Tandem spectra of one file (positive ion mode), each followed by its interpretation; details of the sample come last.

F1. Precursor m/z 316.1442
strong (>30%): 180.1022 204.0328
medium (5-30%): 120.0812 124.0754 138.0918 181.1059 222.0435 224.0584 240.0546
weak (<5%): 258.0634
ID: Likely calcium adduct ion: CaC13H26NO5+. Estimated probability 0.51. RT 5.8 min.

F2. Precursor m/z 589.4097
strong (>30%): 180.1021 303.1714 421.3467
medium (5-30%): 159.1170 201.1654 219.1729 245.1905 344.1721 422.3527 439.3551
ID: Ion formula C35H57O7+; adduct and structure open. A better scan would help confirm this. RT 5.9 min.

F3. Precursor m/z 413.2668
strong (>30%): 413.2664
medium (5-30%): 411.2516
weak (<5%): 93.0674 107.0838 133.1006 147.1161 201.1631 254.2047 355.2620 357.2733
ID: Ion formula C24H38NaO4+; adduct and structure open. A better scan would help confirm this. RT 5.9 min.

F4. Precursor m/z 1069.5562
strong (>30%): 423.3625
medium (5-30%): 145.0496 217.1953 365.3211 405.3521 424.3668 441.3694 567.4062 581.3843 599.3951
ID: [M+H]+ of C54H84O21; probably Soyasaponin bg, CC1=C(O)C(=O)CC(OC2CC(C)(C)CC3C4=CCC5C6(C)CCC(OC7OC(C(=O)O)C(O)C(O)C7OC7OC(CO)C(O)C(O)C7OC7OC(C)C(O)C(O)C7O)C(C)(CO)C6CCC5(C)C4(C)CCC23C)O1 or a near isomer. Estimated probability 0.72. RT 6.0 min.
Annotated peaks: m/z 599.3951 C36H55O7+; m/z 423.3625 C30H47O+; m/z 405.3521 C30H45+; m/z 365.3211 C27H41+; m/z 217.1953 C16H25+; m/z 145.0496 C6H9O4+
Ranked candidates for C54H84O21 [M+H]+: Soyasaponin bg, CC1=C(O)C(=O)CC(OC2CC(C)(C)CC3C4=CCC5C6(C)CCC(OC7OC(C(=O)O)C(O)C(O)C7OC7OC(CO)C(O)C(O)C7OC7OC(C)C(O)C(O)C7O)C(C)(CO)C6CCC5(C)C4(C)CCC23C)O1, p=0.72; none of these, p=0.28

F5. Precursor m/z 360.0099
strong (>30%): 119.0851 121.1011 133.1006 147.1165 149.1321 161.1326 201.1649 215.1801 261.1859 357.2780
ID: Low-mass fragments fit 149.1321 C11H17+, 147.1165 C11H15+, 121.1011 C9H13+, 119.0851 C9H11+. RT 6.0 min.

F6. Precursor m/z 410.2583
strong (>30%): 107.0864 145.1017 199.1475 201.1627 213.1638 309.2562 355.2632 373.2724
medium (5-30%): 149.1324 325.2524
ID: Low-mass fragments fit 149.1324 C11H17+, 145.1017 C11H13+. RT 6.1 min.

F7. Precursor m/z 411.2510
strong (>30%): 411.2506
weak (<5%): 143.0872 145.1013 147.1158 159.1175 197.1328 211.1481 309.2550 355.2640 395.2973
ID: Best ion formula, uncertain: C24H36NaO4+. RT 6.2 min.

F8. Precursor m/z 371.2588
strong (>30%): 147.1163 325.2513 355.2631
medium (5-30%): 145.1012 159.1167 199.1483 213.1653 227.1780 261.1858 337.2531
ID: Ion formula C24H35O3+; adduct and structure open. Estimated probability 1.00. RT 6.2 min.
Annotated peaks: m/z 261.1858 C17H25O2+; m/z 199.1483 C15H19+; m/z 159.1167 C12H15+; m/z 147.1163 C11H15+; m/z 145.1012 C11H13+
Ranked candidates: 3,12-Diketocholanic acid, CC(CCC(=O)O)C1CCC2C3CCC4CC(=O)CCC4(C)C3CC(=O)C12C as [M+H-H2O]+, p=0.40; CC(CCC(=O)O)C1CCC2C3CCC4CC(O)CCC4(C)C3CC(=O)OC12C as [M+H-2H2O]+, p=0.11; 3-Dehydrocholic acid, CC(CCC(=O)O)C1CCC2C3C(O)CC4CC(=O)CCC4(C)C3CC(O)C12C as [M+H-2H2O]+, p=0.04; 3,7-Diketocholanic acid, CC(CCC(=O)O)C1CCC2C3C(=O)CC4CC(=O)CCC4(C)C3CCC12C as [M+H-H2O]+, p=0.04; none of these, p=0.41

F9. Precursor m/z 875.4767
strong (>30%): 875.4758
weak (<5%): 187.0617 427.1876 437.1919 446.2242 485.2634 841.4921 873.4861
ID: Ion formula C45H72NaO15+; adduct and structure open. Another ion of the same compound would help confirm this. RT 6.2 min.

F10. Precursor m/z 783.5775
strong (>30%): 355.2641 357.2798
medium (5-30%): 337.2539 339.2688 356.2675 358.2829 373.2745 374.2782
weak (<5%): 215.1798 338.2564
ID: Tentatively CC(CCC(=O)O)C1CCC2C3C(O)CC4CC(OC(=O)CCC(C)C5CCC6C7C(O)CC8CC(O)CCC8(C)C7CC(O)C56C)CCC4(C)C3CCC12C or a related isomer (C48H78O8, [M+H]+). Estimated probability 0.52. RT 6.4 min.
Annotated peaks: m/z 373.2745 C24H37O3+; m/z 357.2798 C24H37O2+; m/z 355.2641 C24H35O2+; m/z 339.2688 C24H35O+; m/z 337.2539 C24H33O+
Ranked candidates for C48H78O8 [M+H]+: CC(CCC(=O)O)C1CCC2C3C(O)CC4CC(OC(=O)CCC(C)C5CCC6C7C(O)CC8CC(O)CCC8(C)C7CC(O)C56C)CCC4(C)C3CCC12C, p=0.38; CC(CCC(=O)OC1CCC2(C)C(C1)CC(O)C1C2CC(O)C2(C)C(C(C)CCC(=O)O)CCC12)C1CCC2C3CCC4CC(O)CCC4(C)C3CC(O)C12C, p=0.10; CC(CCC(=O)OC1CCC2(C)C(C1)CC(O)C1C2CC(O)C2(C)C(C(C)CCC(=O)O)CCC12)C1CCC2C3C(O)CC4CC(O)CCC4(C)C3CCC12C, p=0.07; none of these, p=0.45

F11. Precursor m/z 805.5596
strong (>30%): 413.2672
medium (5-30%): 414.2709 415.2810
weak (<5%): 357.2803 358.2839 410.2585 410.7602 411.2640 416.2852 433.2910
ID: Tentatively CC(CCC(=O)O)C1CCC2C3C(O)CC4CC(OC(=O)CCC(C)C5CCC6C7C(O)CC8CC(O)CCC8(C)C7CC(O)C56C)CCC4(C)C3CCC12C or a related isomer (C48H78O8, [M+Na]+). Another ion of the same compound would help confirm this. Estimated probability 0.51. RT 6.4 min.
Annotated peaks: m/z 415.2810 C24H40NaO4+; m/z 413.2672 C24H38NaO4+

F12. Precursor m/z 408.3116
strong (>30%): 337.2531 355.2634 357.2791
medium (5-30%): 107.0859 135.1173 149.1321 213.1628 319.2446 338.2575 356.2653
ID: Tentatively 7alpha-hydroxy-3-oxo-5beta-cholan-24-oate, CC(CCC(=O)O)C1CCC2C3C(O)CC4CC(=O)CCC4(C)C3CCC12C or a related isomer (C24H38O4, [M+NH4]+). Estimated probability 0.66. RT 6.5 min.
Annotated peaks: m/z 355.2634 C24H35O2+ (loss of 2 H2O + NH3); m/z 337.2531 C24H33O+ (loss of H9NO3); m/z 149.1321 C11H17+; m/z 135.1173 C10H15+; m/z 107.0859 C8H11+
Ranked candidates for C24H38O4 [M+NH4]+: 7alpha-hydroxy-3-oxo-5beta-cholan-24-oate, CC(CCC(=O)O)C1CCC2C3C(O)CC4CC(=O)CCC4(C)C3CCC12C, p=0.40; 12alpha-hydroxy-3-oxo-5beta-cholan-24-oate, CC(CCC(=O)O)C1CCC2C3CCC4CC(=O)CCC4(C)C3CC(O)C12C, p=0.24; 3beta-Hydroxy-11-oxo-5beta-cholan-24-oic Acid, CC(CCC(=O)O)C1CCC2C3CCC4CC(O)CCC4(C)C3C(=O)CC12C, p=0.06; CC(CCC(=O)O)C1CCC2C3CC(=O)C4CC(O)CCC4(C)C3CCC12C, p=0.05; none of these, p=0.25

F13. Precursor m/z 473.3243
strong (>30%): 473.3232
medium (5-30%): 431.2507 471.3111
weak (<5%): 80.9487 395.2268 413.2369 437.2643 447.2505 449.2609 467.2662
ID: Ion C27H46NaO5+, likely [M+Na]+ of C27H46O5; structure open. RT 6.5 min.

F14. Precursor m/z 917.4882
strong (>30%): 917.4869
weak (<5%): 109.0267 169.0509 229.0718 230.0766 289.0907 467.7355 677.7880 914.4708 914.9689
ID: Best ion formula, uncertain: C47H74NaO16+. A better scan would help confirm this. RT 6.5 min.

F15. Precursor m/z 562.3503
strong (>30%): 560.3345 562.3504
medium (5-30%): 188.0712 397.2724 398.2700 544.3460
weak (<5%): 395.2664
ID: Ion formula C33H49NNaO5+; adduct and structure open. RT 6.7 min.

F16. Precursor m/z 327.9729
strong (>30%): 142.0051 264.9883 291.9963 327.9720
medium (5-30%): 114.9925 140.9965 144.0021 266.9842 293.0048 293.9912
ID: Ion C9H6Cl2F6NO+, likely [M+H]+ of C9H5Cl2F6NO; structure open. Estimated probability 0.89. RT 6.8 min.
Annotated peaks: m/z 327.9720 C9H6Cl2F6NO+ (precursor); m/z 293.0048 C9H6ClF6NO+•; m/z 291.9963 C9H5ClF6NO+ (loss of HCl); m/z 142.0051 C6H5ClNO+
Ranked candidates for C9H5Cl2F6NO [M+H]+: 2,5-dichloro-4-(1,1,2,3,3,3-hexafluoropropoxy)aniline, Nc1cc(Cl)c(OC(F)(F)C(F)C(F)(F)F)cc1Cl, p=0.48; Nc1c(Cl)cc(OC(F)(F)C(F)C(F)(F)F)cc1Cl (in silico), p=0.03; none of these, p=0.49

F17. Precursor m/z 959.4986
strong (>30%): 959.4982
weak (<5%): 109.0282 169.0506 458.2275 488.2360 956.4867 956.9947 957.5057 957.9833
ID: Ion C49H76NaO17+, likely [M+Na]+ of C49H76O17; structure open. Another ion of the same compound would help confirm this. Estimated probability 0.82. RT 7.0 min.
Annotated peaks: m/z 959.4982 C49H76NaO17+ (precursor); m/z 488.2360 C34H32O3+•; m/z 458.2275 C24H35NaO7+•; m/z 169.0506 C8H9O4+; m/z 109.0282 C6H5O2+

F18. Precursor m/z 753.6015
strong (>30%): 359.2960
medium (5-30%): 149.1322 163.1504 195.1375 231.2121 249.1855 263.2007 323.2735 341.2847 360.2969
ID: Ion formula C48H81O6+; adduct and structure open. RT 7.3 min.

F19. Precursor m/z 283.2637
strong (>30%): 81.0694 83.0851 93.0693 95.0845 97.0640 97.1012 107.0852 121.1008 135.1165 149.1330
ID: Ion formula C18H35O2+; adduct and structure open. Class: Fatty Acyls. Estimated probability 1.00. RT 7.5 min.
Annotated peaks: m/z 149.1330 C11H17+; m/z 135.1165 C10H15+; m/z 121.1008 C9H13+; m/z 107.0852 C8H11+; m/z 97.1012 C7H13+; m/z 97.0640 C6H9O+; m/z 93.0693 C7H9+; m/z 83.0851 C6H11+; m/z 81.0694 C6H9+

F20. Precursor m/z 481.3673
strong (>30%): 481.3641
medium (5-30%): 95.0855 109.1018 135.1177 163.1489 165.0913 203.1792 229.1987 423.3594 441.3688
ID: Best ion formula, uncertain: C30H50NaO3+. A better scan would help confirm this. Estimated probability 0.72. RT 7.6 min.
Annotated peaks: m/z 481.3641 C30H50NaO3+ (precursor); m/z 423.3594 C28H48NaO+ (loss of C2H2O2); m/z 203.1792 C15H23+; m/z 165.0913 C10H13O2+; m/z 163.1489 C12H19+; m/z 135.1177 C10H15+; m/z 109.1018 C8H13+; m/z 95.0855 C7H11+

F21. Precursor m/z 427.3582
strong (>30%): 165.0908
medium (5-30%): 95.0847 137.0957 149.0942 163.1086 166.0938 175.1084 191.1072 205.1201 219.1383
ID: Ion formula C29H47O2+; adduct and structure open. A better scan would help confirm this. Estimated probability 0.95. RT 8.5 min.
Annotated peaks: m/z 219.1383 C14H19O2+; m/z 191.1072 C12H15O2+; m/z 165.0908 C10H13O2+; m/z 137.0957 C9H13O+; m/z 95.0847 C7H11+
Ranked candidates for C29H46O2 [M+H]+: CC(C)=CCCC(C)=CCCC(C)CCCC1(C)CCc2c(C)c(O)c(C)c(C)c2O1, p=0.42; CC(C)=CCCC(C)=CCCC(C)=CCCC(C)CCc1c(C)c(O)c(C)c(C)c1O, p=0.06; none of these, p=0.52

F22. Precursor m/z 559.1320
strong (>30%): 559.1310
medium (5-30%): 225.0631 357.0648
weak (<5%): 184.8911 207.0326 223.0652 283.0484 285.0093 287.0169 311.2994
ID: Reads as siloxane background ion. A better scan would help confirm this. Estimated probability 0.93. RT 8.7 min.

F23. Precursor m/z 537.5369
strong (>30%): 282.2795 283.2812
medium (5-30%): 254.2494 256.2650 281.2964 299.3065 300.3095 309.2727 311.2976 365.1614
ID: Tentatively N-[2-(hexadecanoylamino)ethyl]hexadecanamide, CCCCCCCCCCCCCCCC(=O)NCCNC(=O)CCCCCCCCCCCCCCC or a related isomer (C34H68N2O2, [M+H]+). A better scan would help confirm this. Estimated probability 0.65. RT 9.3 min.
Annotated peaks: m/z 299.3065 C18H39N2O+; m/z 282.2795 C18H36NO+
Ranked candidates for C34H68N2O2 [M+H]+: N-[2-(hexadecanoylamino)ethyl]hexadecanamide, CCCCCCCCCCCCCCCC(=O)NCCNC(=O)CCCCCCCCCCCCCCC, p=0.65; none of these, p=0.35

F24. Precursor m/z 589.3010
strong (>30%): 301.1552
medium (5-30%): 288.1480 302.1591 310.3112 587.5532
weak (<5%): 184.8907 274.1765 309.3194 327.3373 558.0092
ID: Ion C33H41N4O6+, likely [M+H]+ of C33H40N4O6; structure open. Estimated probability 0.75. RT 9.3 min.
Annotated peaks: m/z 301.1552 C17H21N2O3+
Ranked candidates for C33H40N4O6 [M+H]+: CCC1=C(C)C(=Cc2[nH]c(Cc3[nH]c(C=C4NC(=O)C(CC)=C4C)c(C)c3CCC(=O)O)c(CCC(=O)O)c2C)NC1=O, p=0.25; CCC1=C(C)C(=Cc2[nH]c(Cc3[nH]c(C=C4NC(=O)C(C)=C4CC)c(C)c3CCC(=O)O)c(CCC(=O)O)c2C)NC1=O, p=0.20; CCC1=C(C)C(=O)N=C1Cc1[nH]c(Cc2[nH]c(CC3=NC(=O)C(C)=C3CC)c(C)c2CCC(=O)O)c(CCC(=O)O)c1C, p=0.06; CCC1=C(C)C(=O)NC1=Cc1[nH]c(Cc2[nH]c(CC3=NC(=O)C(C)=C3CC)c(CCC(=O)O)c2C)c(C)c1CCC(=O)O, p=0.04; none of these, p=0.45

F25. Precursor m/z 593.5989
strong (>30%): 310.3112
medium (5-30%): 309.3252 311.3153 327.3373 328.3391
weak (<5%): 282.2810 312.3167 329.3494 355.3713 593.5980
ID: [M+H]+ of C38H76N2O2; probably CCCCCCCCCCCCCCCCCC(=O)NCCNC(=O)CCCCCCCCCCCCCCCCC or a near isomer. Class: Fatty Acyls. Estimated probability 0.75. RT 9.7 min.
Annotated peaks: m/z 593.5980 C38H77N2O2+ (precursor); m/z 327.3373 C20H43N2O+; m/z 310.3112 C20H40NO+
Ranked candidates for C38H76N2O2 [M+H]+: CCCCCCCCCCCCCCCCCC(=O)NCCNC(=O)CCCCCCCCCCCCCCCCC, p=0.75; none of these, p=0.25

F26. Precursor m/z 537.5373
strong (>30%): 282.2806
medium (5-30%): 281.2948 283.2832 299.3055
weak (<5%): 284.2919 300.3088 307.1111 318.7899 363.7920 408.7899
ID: Ion formula C34H69N2O2+; adduct and structure open. RT 9.8 min.

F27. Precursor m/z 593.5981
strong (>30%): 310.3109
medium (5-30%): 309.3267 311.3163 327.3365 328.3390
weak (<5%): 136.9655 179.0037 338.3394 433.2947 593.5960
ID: [M+H]+ of C38H76N2O2; probably CCCCCCCCCCCCCCCCCC(=O)NCCNC(=O)CCCCCCCCCCCCCCCCC or a near isomer. Estimated probability 0.75. RT 10.3 min.
Annotated peaks: m/z 593.5960 C38H77N2O2+ (precursor); m/z 327.3365 C20H43N2O+; m/z 310.3109 C20H40NO+; m/z 309.3267 C20H41N2+
Ranked candidates for C38H76N2O2 [M+H]+: CCCCCCCCCCCCCCCCCC(=O)NCCNC(=O)CCCCCCCCCCCCCCCCC, p=0.75; none of these, p=0.25

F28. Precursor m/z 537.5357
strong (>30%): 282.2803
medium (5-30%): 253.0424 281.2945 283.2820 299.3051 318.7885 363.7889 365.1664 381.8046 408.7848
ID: Tentatively N-[2-(hexadecanoylamino)ethyl]hexadecanamide, CCCCCCCCCCCCCCCC(=O)NCCNC(=O)CCCCCCCCCCCCCCC or a related isomer (C34H68N2O2, [M+H]+). Estimated probability 0.65. RT 10.4 min.
Annotated peaks: m/z 299.3051 C18H39N2O+; m/z 282.2803 C18H36NO+; m/z 281.2945 C18H37N2+
Ranked candidates for C34H68N2O2 [M+H]+: N-[2-(hexadecanoylamino)ethyl]hexadecanamide, CCCCCCCCCCCCCCCC(=O)NCCNC(=O)CCCCCCCCCCCCCCC, p=0.65; none of these, p=0.35

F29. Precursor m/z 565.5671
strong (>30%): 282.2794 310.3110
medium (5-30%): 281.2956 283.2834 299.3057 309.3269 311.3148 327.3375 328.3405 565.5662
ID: [M+H]+ of C36H72N2O2; probably N-[2-(hexadecanoylamino)ethyl]octadecanamide, CCCCCCCCCCCCCCCCCC(=O)NCCNC(=O)CCCCCCCCCCCCCCC or a near isomer. Class: Fatty Acyls. Estimated probability 0.73. RT 10.4 min.
Annotated peaks: m/z 565.5662 C36H73N2O2+ (precursor); m/z 327.3375 C20H43N2O+; m/z 310.3110 C20H40NO+; m/z 309.3269 C20H41N2+; m/z 299.3057 C18H39N2O+; m/z 282.2794 C18H36NO+; m/z 281.2956 C18H37N2+
Ranked candidates for C36H72N2O2 [M+H]+: N-[2-(hexadecanoylamino)ethyl]octadecanamide, CCCCCCCCCCCCCCCCCC(=O)NCCNC(=O)CCCCCCCCCCCCCCC, p=0.73; none of these, p=0.27

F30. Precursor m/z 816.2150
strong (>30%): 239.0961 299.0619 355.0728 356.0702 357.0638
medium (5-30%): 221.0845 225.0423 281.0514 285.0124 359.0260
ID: Unassigned. RT 10.6 min.

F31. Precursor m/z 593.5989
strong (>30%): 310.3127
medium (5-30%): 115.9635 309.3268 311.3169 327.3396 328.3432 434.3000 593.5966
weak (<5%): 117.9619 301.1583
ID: Ion formula C38H77N2O2+; adduct and structure open. A better scan would help confirm this. RT 10.8 min.

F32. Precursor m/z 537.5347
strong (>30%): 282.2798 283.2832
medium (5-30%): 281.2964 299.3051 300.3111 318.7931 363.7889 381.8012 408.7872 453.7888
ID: Tentatively N-[2-(hexadecanoylamino)ethyl]hexadecanamide, CCCCCCCCCCCCCCCC(=O)NCCNC(=O)CCCCCCCCCCCCCCC or a related isomer (C34H68N2O2, [M+H]+). Estimated probability 0.65. RT 10.9 min.
Annotated peaks: m/z 299.3051 C18H39N2O+; m/z 282.2798 C18H36NO+
Ranked candidates for C34H68N2O2 [M+H]+: N-[2-(hexadecanoylamino)ethyl]hexadecanamide, CCCCCCCCCCCCCCCC(=O)NCCNC(=O)CCCCCCCCCCCCCCC, p=0.65; none of these, p=0.35

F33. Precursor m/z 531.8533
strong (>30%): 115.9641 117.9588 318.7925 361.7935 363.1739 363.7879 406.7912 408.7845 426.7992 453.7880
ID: Reads as inorganic or metal-containing ion. Estimated probability 0.65. RT 10.9 min.

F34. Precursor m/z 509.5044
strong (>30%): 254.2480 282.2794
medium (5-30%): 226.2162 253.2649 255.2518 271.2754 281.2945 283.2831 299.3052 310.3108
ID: Tentatively N-[2-(tetradecanoylamino)ethyl]hexadecanamide, CCCCCCCCCCCCCCCC(=O)NCCNC(=O)CCCCCCCCCCCCC or a related isomer (C32H64N2O2, [M+H]+). Estimated probability 0.50. RT 10.9 min.
Annotated peaks: m/z 310.3108 C20H40NO+; m/z 299.3052 C18H39N2O+; m/z 282.2794 C18H36NO+; m/z 281.2945 C18H37N2+; m/z 271.2754 C16H35N2O+; m/z 254.2480 C16H32NO+; m/z 253.2649 C16H33N2+; m/z 226.2162 C14H28NO+
Ranked candidates for C32H64N2O2 [M+H]+: N-[2-(tetradecanoylamino)ethyl]hexadecanamide, CCCCCCCCCCCCCCCC(=O)NCCNC(=O)CCCCCCCCCCCCC, p=0.50; none of these, p=0.50

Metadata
Sample origin: Acinonyx jubatus
Mass spectrometer: maXis
Treatment: diet change to new meat diet
Health: healthy
Material: feces
Time: DAY 14
Method: C18 positive ESI maXis
Study: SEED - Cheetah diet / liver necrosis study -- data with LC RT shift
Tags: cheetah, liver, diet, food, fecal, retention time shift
